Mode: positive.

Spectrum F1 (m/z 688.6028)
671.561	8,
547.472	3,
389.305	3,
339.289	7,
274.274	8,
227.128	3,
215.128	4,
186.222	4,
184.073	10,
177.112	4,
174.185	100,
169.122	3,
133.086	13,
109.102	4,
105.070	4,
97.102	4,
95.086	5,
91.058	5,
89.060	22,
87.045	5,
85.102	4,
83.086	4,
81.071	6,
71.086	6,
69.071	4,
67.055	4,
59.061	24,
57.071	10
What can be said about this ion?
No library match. No formula scored well. Low-mass fragments fit 95.086 C7H11+, 89.060 C4H9O2+, 87.045 C4H7O2+, 81.071 C6H9+, 71.086 C5H11+, 59.061 C2H7N2+. Commonly read as 89.060 (polyethylene glycol unit), though other structures fit. CE 25.

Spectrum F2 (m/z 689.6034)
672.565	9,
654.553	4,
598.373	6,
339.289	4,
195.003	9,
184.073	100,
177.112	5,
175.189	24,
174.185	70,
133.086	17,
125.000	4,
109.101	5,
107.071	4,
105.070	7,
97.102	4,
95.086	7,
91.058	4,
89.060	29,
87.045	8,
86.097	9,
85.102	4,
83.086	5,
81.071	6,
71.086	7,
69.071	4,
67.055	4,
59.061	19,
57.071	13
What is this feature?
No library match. No formula scored well. Low-mass fragments fit 105.070 C8H9+, 95.086 C7H11+, 89.060 C4H9O2+, 87.045 C4H7O2+, 86.097 C5H12N+, 81.071 C6H9+, 71.086 C5H11+, 59.061 C2H7N2+. Commonly read as 89.060 (polyethylene glycol unit), though other structures fit. CE 25.

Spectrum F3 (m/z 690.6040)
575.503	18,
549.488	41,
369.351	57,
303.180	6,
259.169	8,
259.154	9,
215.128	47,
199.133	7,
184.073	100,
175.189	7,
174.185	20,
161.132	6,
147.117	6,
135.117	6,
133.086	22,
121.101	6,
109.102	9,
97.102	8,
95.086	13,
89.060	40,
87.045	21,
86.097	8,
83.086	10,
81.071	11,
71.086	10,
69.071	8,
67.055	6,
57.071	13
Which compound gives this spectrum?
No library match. No formula scored well. Low-mass fragments fit 109.102 C8H13+, 97.102 C7H13+, 95.086 C7H11+, 89.060 C4H9O2+, 87.045 C4H7O2+, 86.097 C5H12N+, 83.086 C6H11+, 81.071 C6H9+, 71.086 C5H11+, 69.071 C5H9+, 67.055 C5H7+. Commonly read as 89.060 (polyethylene glycol unit), though other structures fit. CE 25.

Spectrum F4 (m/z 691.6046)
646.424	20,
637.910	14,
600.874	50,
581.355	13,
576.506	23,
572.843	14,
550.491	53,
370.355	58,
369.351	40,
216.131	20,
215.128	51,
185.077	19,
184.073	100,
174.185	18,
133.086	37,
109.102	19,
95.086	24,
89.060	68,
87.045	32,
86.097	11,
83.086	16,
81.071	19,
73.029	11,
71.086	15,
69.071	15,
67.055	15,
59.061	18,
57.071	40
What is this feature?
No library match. No formula scored well. Low-mass fragments fit 109.102 C8H13+, 95.086 C7H11+, 89.060 C4H9O2+, 87.045 C4H7O2+, 86.097 C5H12N+, 83.086 C6H11+, 81.071 C6H9+, 73.029 C3H5O2+, 71.086 C5H11+, 69.071 C5H9+, 67.055 C5H7+, 59.061 C2H7N2+. Commonly read as 89.060 (polyethylene glycol unit), though other structures fit. CE 25.

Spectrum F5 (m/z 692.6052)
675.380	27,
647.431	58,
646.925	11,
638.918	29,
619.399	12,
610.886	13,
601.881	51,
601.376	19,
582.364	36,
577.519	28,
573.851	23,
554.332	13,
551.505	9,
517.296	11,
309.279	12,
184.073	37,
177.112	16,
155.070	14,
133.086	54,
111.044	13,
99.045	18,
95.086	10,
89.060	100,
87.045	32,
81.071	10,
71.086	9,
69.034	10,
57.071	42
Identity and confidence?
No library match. No formula scored well. Low-mass fragments fit 111.044 C6H7O2+, 99.045 C5H7O2+, 95.086 C7H11+, 89.060 C4H9O2+, 87.045 C4H7O2+, 81.071 C6H9+, 71.086 C5H11+, 69.034 C4H5O+. Commonly read as 89.060 (polyethylene glycol unit), though other structures fit. CE 25.

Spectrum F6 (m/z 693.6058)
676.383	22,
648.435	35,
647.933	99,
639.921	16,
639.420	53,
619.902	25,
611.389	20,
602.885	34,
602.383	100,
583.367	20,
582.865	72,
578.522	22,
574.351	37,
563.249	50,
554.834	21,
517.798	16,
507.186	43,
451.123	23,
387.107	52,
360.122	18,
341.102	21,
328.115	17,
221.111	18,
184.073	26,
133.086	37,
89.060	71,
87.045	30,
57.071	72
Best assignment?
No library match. No formula scored well. Low-mass fragments fit 89.060 C4H9O2+, 87.045 C4H7O2+. Commonly read as 89.060 (polyethylene glycol unit), though other structures fit. CE 25.

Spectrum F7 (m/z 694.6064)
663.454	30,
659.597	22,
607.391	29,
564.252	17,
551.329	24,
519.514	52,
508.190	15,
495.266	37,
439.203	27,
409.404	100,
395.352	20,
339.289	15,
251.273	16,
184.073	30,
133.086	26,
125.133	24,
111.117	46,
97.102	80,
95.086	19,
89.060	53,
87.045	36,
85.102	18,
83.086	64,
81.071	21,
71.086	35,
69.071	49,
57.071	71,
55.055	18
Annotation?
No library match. No formula scored well. Low-mass fragments fit 111.117 C8H15+, 97.102 C7H13+, 95.086 C7H11+, 89.060 C4H9O2+, 87.045 C4H7O2+, 85.102 C6H13+, 83.086 C6H11+, 81.071 C6H9+, 71.086 C5H11+, 69.071 C5H9+. Commonly read as 89.060 (polyethylene glycol unit), though other structures fit. CE 25.

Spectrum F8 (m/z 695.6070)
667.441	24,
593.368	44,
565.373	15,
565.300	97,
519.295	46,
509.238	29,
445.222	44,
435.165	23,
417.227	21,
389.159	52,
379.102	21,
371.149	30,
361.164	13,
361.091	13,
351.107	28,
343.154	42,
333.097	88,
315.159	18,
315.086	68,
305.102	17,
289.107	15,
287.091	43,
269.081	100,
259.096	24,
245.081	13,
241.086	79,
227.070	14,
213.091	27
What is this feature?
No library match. No formula scored well. CE 25.

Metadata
Species: Mus musculus
Mass spectrometer: Thermo Q Exactive Plus Orbitrap
Material: liver
Time: 12 weeks
Treatment: vehicle (PBS)
This injection: condition: PBS; sample source: Liver; chromatography: None (Direct infusion)
Data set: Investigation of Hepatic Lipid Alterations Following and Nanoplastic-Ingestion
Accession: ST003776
